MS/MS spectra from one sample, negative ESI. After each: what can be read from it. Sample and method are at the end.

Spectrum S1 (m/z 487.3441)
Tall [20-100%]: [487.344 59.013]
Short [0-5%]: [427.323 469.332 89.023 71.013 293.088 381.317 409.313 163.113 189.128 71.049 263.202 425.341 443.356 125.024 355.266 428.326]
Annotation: Ion formula probably C30H47O5-. CE 27.5.

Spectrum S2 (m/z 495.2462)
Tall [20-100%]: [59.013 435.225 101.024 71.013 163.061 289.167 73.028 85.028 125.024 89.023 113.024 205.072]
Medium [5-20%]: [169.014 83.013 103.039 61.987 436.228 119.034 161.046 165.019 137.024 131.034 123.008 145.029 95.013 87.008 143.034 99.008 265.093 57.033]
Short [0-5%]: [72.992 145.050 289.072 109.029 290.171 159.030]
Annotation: Ion formula probably C22H39O12-. The call may need more than this one scan. CE 27.5.

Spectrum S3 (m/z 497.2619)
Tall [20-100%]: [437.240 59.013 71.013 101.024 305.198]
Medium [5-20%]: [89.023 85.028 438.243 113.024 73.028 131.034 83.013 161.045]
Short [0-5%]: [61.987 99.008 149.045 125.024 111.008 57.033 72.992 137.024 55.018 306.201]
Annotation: Precursor loses C2H4O2 to 437.240. Formula candidates: C23H37N4O8- (score 0.14, explains 87%). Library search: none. CE 27.5.

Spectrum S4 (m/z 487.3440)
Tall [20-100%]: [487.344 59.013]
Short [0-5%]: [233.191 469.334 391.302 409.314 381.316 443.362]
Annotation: Ion formula probably C30H47O5-. CE 27.5.

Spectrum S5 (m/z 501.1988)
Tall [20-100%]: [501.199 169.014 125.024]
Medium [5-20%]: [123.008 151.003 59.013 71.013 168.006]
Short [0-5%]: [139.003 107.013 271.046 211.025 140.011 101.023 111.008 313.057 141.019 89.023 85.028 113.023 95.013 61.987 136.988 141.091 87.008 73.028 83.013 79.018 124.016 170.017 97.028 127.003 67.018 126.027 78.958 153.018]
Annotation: Formula candidates: C24H29N4O8- (score 0.13, explains 91%). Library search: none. CE 27.5.

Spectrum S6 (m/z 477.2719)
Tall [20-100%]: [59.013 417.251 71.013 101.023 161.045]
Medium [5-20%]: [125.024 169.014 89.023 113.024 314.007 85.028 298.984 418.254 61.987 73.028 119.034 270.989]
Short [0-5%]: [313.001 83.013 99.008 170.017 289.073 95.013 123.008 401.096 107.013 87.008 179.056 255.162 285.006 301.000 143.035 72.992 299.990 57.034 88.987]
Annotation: Precursor loses C2H4O2 to 417.251. Formula candidates: C24H37N4O6- (score 0.11, explains 72%). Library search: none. CE 27.5.

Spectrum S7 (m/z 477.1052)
Tall [20-100%]: [246.989 209.009 [C9H5O6-] 208.001 165.019 [C8H5O4-] 137.024 [C7H5O3-] 202.998]
Medium [5-20%]: [401.088 [C20H17O9- (C2H4O3 lost)] 169.014 [C7H5O5-] 59.013 433.115 [C21H21O10- (CO2 lost)] 125.024 [C6H5O3-] 164.011 178.998 147.008 109.029 [C6H5O2-] 163.003 247.992 175.003 71.013 206.993]
Short [0-5%]: [210.013 298.983 123.008 314.008 119.049 101.024 163.039 202.027 270.988 230.022 176.010 61.987 119.013 113.024 180.006 85.029]
Annotation: Likely formula C22H22O12 ([M-H]-, ion C22H21O12-). Confidence 0.80. CE 27.5.

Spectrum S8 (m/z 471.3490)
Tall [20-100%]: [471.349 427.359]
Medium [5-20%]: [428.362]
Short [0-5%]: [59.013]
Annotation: Precursor loses CO2 to 427.359. Formula candidates: C30H47O4- (score 0.23, explains 59%). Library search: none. CE 27.5.

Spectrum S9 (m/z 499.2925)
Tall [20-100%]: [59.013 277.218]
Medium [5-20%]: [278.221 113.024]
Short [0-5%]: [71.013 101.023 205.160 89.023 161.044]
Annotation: Formula candidates: C27H39N4O5- (score 0.14, explains 90%). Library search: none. CE 27.5.

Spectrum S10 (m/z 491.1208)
Tall [20-100%]: [279.015 [C12H7O8-] 202.998 246.989 176.011]
Medium [5-20%]: [235.025 [C11H7O6-] 175.003 147.008 280.019 491.121 [precursor] 221.009 191.035 [C10H7O4-] 59.013 119.013]
Short [0-5%]: [207.030 [C10H7O5-] 148.016 131.013 159.008 179.035 91.018 108.021 190.999 192.006 121.029 61.987 190.027]
Annotation: Likely formula C23H24O12 ([M-H]-, ion C23H23O12-). Confidence 0.86. CE 27.5.

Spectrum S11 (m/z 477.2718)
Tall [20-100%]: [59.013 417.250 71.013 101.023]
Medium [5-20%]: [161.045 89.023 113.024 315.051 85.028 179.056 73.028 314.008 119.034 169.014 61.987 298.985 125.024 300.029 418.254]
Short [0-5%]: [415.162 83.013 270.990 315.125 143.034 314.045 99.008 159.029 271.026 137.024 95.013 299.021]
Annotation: Precursor loses C2H4O2 to 417.250. Formula candidates: C24H37N4O6- (score 0.12, explains 70%). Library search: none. CE 27.5.

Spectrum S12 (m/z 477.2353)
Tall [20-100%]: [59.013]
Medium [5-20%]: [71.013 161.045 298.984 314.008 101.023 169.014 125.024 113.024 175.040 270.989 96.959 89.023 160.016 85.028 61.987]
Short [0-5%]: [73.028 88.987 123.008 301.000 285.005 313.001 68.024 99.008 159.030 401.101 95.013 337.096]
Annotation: Formula candidates: C23H33N4O7- (score 0.10, explains 66%). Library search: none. CE 27.5.

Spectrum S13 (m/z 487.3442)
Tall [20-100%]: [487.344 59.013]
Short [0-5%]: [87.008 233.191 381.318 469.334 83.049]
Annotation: Ion formula probably C30H47O5-. CE 27.5.

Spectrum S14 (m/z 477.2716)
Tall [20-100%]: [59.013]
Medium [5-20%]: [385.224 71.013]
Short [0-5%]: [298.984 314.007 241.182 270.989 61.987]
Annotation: Formula candidates: C24H37N4O6- (score 0.17, explains 72%). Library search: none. CE 27.5.

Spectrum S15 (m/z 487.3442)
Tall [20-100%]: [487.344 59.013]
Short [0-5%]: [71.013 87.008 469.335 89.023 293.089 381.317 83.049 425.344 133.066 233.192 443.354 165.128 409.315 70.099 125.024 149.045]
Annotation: Ion formula probably C30H47O5-. CE 27.5.

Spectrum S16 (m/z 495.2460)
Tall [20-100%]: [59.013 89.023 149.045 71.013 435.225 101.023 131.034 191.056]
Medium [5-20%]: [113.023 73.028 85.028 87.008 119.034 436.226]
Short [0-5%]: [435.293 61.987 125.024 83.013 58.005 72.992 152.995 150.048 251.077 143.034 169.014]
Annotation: Precursor loses C2H4O2 to 435.225. Formula candidates: C23H35N4O8- (score 0.11, explains 90%). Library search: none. CE 27.5.

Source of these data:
Source given for the study: Vernicia fordii
Mass spectrometer: Q Exactive
Dataset: Reference metabolome of Vernicia fordii, several tissues, redundant spectra removed
